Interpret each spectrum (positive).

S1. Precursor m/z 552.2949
- 552.296[53] precursor
- 534.493[64]
- 516.488[38]
- 354.298[25]
- 343.171[11] C24H23O2+
- 343.150[12]
- 325.157[9]
- 325.138[12]
- 277.122[29] C19H17O2+
- 276.267[46] C19H34N+
- 262.255[38]
- 259.242[9] C19H31+
- 251.106[11] C17H15O2+
- 250.254[12] C17H32N+
- 193.084[9]
- 189.092[13] C12H13O2+
- 181.088[14] C13H11N+•
- 177.090[12]
- 163.075[100] C10H11O2+
- 159.085[14]
- 147.081[26] C10H11O+
- 145.065[20] C10H9O+
- 133.066[50] C9H9O+
- 121.065[9] C8H9O+
- 119.050[11] C8H7O+
- 107.050[29] C7H7O+
- 105.071[15]
- 91.056[8]
Annotation?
Best ion formula, uncertain: C32H42NO7+. A better scan would help confirm this. It comes off at 642 s.

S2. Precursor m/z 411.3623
- 411.362[100] precursor
- 275.275[5]
- 271.203[2]
- 177.126[2]
- 175.113[2]
- 163.148[4] C12H19+
- 163.111[2] C11H15O+
- 161.097[4] C11H13O+
- 149.132[2] C11H17+
- 149.096[2] C10H13O+
- 147.078[2]
- 135.117[2] C10H15+
- 121.103[2]
- 119.086[2] C9H11+
- 109.102[2] C8H13+
- 109.066[13] C7H9O+
- 107.086[2] C8H11+
- 97.101[3] C7H13+
- 97.065[15] C6H9O+
- 95.087[4] C7H11+
- 93.070[2] C7H9+
- 83.086[23] C6H11+
- 83.051[2]
- 81.071[4] C6H9+
- 79.055[2] C6H7+
- 71.087[2]
- 69.072[7]
- 55.056[3]
What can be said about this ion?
Tentatively Stigmasta-4,22-dien-3-one, CCC(C=CC(C)C1CCC2C3CCC4=CC(=O)CCC4(C)C3CCC12C)C(C)C (C29H46O, [M+H]+). Class: Steroids and steroid derivatives. It comes off at 638 s.
Candidates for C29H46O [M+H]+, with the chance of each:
Stigmasta-4,22-dien-3-one, CCC(C=CC(C)C1CCC2C3CCC4=CC(=O)CCC4(C)C3CCC12C)C(C)C: 54%
other: 46%

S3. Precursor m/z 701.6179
- 701.617[33] precursor
- 683.607[21] C44H79N2O3+ (H2O lost)
- 667.617[5]
- 666.603[6]
- 665.595[100] C44H77N2O2+ (2 H2O lost)
- 401.353[43] C26H45N2O+
- 384.326[49] C26H42NO+
- 367.299[3]
- 355.301[6] C25H39O+
Best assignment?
Tentatively CCCCCCC(O)CCCCCCCCCCC(=O)NCc1cccc(CNC(=O)CCCCCCCCCCC(O)CCCCCC)c1 or a related isomer (C44H80N2O4, [M+H]+). It comes off at 638 s.
Candidates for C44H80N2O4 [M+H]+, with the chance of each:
CCCCCCC(O)CCCCCCCCCCC(=O)NCc1cccc(CNC(=O)CCCCCCCCCCC(O)CCCCCC)c1: 55%
CCCCCCC(O)CCCCCCCCCCC(=O)NCc1ccc(CNC(=O)CCCCCCCCCCC(O)CCCCCC)cc1: 5%
other: 40%

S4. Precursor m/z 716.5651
- 716.555[8]
- 699.632[6]
- 699.596[4]
- 698.556[3]
- 685.629[5]
- 681.623[16]
- 680.616[5]
- 667.611[13]
- 663.579[9]
- 639.584[8]
- 575.514[4]
- 554.514[80] C34H68NO4+
- 536.504[100] C34H66NO3+
- 522.184[3]
- 518.491[8] C34H64NO2+
- 403.377[6] C24H51O4+
- 401.355[11]
- 400.360[7]
- 386.337[3]
- 384.336[4]
- 384.323[6]
- 282.277[7]
- 264.276[5]
Which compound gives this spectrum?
Ion C40H78NO9+, likely [M+H]+ of C40H77NO9; structure open. Class: Sphingolipids. It comes off at 646 s.

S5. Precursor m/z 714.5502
- 697.539[5]
- 696.640[5]
- 696.540[100] C40H74NO8+ (H2O lost)
- 647.655[4]
- 534.488[61] C34H64NO3+
- 518.497[13]
- 516.478[57] C34H62NO2+
- 504.486[10]
- 383.399[4]
- 280.260[4]
- 272.258[6] C16H34NO2+
- 262.254[68] C18H32N+
- 250.253[6] C17H32N+
- 245.226[5] C18H29+
Identity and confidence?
Tentatively the lipid HexCer 34:2;O3 (C40H75NO9, [M+H]+). It comes off at 635 s.

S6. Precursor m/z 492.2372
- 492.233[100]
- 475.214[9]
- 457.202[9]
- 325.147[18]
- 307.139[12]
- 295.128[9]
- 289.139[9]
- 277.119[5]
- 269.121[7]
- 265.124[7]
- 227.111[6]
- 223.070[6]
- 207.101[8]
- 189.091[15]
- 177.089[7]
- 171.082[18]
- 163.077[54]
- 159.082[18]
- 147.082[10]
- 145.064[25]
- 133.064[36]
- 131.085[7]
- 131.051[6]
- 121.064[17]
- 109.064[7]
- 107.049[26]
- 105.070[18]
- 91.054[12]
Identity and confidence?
Neutral losses: H2O + NH3 to 457.202. By mass alone: 105.070 C8H9+, 91.054 C7H7+. Possible markers: 91.054 (benzyl or tropylium). Ranked ion formulas (unconfirmed): C21H38N3O8S+ 0.32. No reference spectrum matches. It comes off at 636 s.

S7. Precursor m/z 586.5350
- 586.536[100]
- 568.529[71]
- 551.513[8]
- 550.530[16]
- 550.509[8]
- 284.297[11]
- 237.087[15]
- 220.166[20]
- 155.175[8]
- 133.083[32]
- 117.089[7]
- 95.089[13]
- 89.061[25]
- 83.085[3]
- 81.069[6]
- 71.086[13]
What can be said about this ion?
By mass alone: 89.061 C4H9O2+, 81.069 C6H9+, 71.086 C5H11+. Possible markers: 89.061 (polyethylene glycol unit). Formula: undetermined. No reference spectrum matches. It comes off at 646 s.

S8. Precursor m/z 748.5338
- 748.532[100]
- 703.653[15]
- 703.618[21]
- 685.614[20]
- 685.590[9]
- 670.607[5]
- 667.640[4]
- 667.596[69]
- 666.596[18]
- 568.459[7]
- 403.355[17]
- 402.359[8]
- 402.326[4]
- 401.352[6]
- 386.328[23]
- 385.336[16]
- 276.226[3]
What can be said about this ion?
The ion is C41H75NNaO9+. This ion alone may not settle the call. It comes off at 637 s.

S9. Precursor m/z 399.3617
- 399.362[100] precursor
- 381.347[15]
- 341.323[2]
- 325.290[2] C24H37+ (C4H10O lost)
- 317.328[2]
- 255.211[2] C19H27+
- 241.196[3] C18H25+
- 217.161[2]
- 215.183[2]
- 213.165[2] C16H21+
- 177.130[2]
- 173.131[2]
- 163.151[2]
- 159.116[3] C12H15+
- 147.116[2]
- 133.102[2]
- 123.081[5] C8H11O+
- 121.101[2] C9H13+
- 119.087[2]
- 109.101[2] C8H13+
- 109.065[44] C7H9O+
- 107.087[3]
- 97.103[2]
- 97.066[35] C6H9O+
- 95.086[4] C7H11+
- 83.050[2] C5H7O+
- 81.071[4]
- 79.056[3]
What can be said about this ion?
Tentatively campest-4-en-3-one, CC(C)C(C)CCC(C)C1CCC2C3CCC4=CC(=O)CCC4(C)C3CCC12C (C28H46O, [M+H]+). Class: Steroids and steroid derivatives. It comes off at 635 s.
Candidates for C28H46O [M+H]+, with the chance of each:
campest-4-en-3-one, CC(C)C(C)CCC(C)C1CCC2C3CCC4=CC(=O)CCC4(C)C3CCC12C: 69%
CCC(C)CCCC(C)C1CCC2C3CCC4=CC(=O)CCC4(C)C3CCC12C: 3%
other: 28%

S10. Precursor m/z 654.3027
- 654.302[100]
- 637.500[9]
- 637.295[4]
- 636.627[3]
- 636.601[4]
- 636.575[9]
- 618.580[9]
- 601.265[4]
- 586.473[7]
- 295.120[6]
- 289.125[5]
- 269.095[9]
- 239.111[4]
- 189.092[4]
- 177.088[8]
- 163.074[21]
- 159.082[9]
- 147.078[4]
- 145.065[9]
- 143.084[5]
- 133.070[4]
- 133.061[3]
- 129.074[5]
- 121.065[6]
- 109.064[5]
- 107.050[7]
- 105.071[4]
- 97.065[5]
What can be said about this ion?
By mass alone: 107.050 C7H7O+, 105.071 C8H9+. Formula: undetermined. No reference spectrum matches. It comes off at 635 s.

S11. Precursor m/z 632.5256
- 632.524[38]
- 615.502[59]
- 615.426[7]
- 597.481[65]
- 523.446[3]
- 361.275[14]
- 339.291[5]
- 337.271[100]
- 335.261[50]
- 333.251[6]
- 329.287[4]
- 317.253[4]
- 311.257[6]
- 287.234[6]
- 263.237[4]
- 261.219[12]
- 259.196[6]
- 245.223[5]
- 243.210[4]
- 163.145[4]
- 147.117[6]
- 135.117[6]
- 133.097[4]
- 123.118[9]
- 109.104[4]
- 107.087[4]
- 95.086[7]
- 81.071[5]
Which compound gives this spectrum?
The ion is C39H70NO5+. It comes off at 641 s.

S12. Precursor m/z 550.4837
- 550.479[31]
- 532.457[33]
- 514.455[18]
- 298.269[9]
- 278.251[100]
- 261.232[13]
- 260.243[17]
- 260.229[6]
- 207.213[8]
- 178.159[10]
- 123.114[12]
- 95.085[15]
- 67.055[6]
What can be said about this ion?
Best ion formula, uncertain: C32H65NNaO4+. This ion alone may not settle the call. It comes off at 643 s.

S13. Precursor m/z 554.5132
- 537.492[15]
- 536.500[100] C34H66NO3+ (H2O lost)
- 536.464[6]
- 518.497[5] C34H64NO2+ (2 H2O lost)
- 298.272[6]
- 297.237[4]
- 280.269[5]
- 280.253[5]
- 262.252[15] C18H32N+
- 256.266[5]
- 95.087[6] C7H11+
- 80.051[12]
- 79.057[3]
- 60.048[5]
What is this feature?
Ion C34H68NO4+, likely [M+H]+ of C34H67NO4; structure open. A better scan would help confirm this. It comes off at 644 s.

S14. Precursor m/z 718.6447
- 701.617[46] C44H81N2O4+ (NH3 lost)
- 683.608[24] C44H79N2O3+ (H2O + NH3 lost)
- 665.596[100] C44H77N2O2+ (2 H2O + NH3 lost)
- 401.353[35] C26H45N2O+
- 384.327[35] C26H42NO+
- 355.301[4] C25H39O+
Annotation?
Ion C44H84N3O4+, likely [M+NH4]+ of C44H80N2O4; structure open. It comes off at 637 s.
Candidates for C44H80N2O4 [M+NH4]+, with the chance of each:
CCCCCCC(O)CCCCCCCCCCC(=O)NCc1cccc(CNC(=O)CCCCCCCCCCC(O)CCCCCC)c1: 30%
CCCCCCC(O)CCCCCCCCCCC(=O)NCc1ccc(CNC(=O)CCCCCCCCCCC(O)CCCCCC)cc1: 8%
other: 62%

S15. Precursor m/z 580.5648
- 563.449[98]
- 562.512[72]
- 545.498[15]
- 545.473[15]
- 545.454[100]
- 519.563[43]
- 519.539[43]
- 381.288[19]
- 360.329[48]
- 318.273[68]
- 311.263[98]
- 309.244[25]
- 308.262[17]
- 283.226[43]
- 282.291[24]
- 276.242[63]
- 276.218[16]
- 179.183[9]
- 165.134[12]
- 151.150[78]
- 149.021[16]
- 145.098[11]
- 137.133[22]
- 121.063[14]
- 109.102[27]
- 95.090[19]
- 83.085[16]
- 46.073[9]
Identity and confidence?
By mass alone: 137.133 C10H17+, 109.102 C8H13+, 83.085 C6H11+. Formula: undetermined. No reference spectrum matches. It comes off at 637 s.

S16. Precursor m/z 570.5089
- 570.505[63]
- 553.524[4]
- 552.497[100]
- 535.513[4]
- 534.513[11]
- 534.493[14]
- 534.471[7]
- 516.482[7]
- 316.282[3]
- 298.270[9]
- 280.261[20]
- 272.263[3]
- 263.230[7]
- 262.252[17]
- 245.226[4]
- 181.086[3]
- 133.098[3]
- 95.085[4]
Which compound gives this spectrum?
Neutral losses: H2O to 552.497. Ranked ion formulas (unconfirmed): C34H68NO5+ 0.92. Top candidate: [M+H]+ of C34H67NO5. Assuming C34H68NO5+: fragment formulas: 552.497 C34H66NO4+, 262.252 C18H32N+, 245.226 C18H29+. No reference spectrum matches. It comes off at 637 s.

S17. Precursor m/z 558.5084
- 558.505[59] precursor
- 541.410[6]
- 540.499[100] C33H66NO4+ (H2O lost)
- 522.497[16]
- 504.493[12]
- 300.290[17] C18H38NO2+
- 286.281[4]
- 286.268[4]
- 282.278[46] C18H36NO+
- 270.276[8]
- 268.263[14] C17H34NO+
- 265.250[5]
- 264.269[20] C18H34N+
- 258.249[9]
- 252.271[5]
- 250.258[6]
- 97.101[4] C7H13+
- 83.086[6] C6H11+
Which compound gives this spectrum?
Likely the lipid Cer 33:0;O4 (C33H67NO5, [M+H]+). It comes off at 639 s.

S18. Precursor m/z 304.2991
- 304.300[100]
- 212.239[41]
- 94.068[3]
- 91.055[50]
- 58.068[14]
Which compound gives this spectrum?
The ion is C21H38N+. A better scan would help confirm this. It comes off at 636 s.

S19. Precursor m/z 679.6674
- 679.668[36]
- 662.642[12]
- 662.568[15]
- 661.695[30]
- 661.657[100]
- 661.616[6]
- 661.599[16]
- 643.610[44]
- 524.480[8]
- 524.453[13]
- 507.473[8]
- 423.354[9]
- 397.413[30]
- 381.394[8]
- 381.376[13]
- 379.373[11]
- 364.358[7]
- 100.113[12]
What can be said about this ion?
Neutral losses: NH3 to 662.642, H2O to 661.657. By mass alone: 100.113 C6H14N+. Formula: undetermined. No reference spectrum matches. It comes off at 645 s.

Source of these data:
Source given for the study: unidentified soil organisms
Instrument: TripleTOF 5600
Method: positive mode, TripleTOF 5600
Material: soil
Title: Nitrogen deposition soil samples
Tags: untargeted soil metabolomics
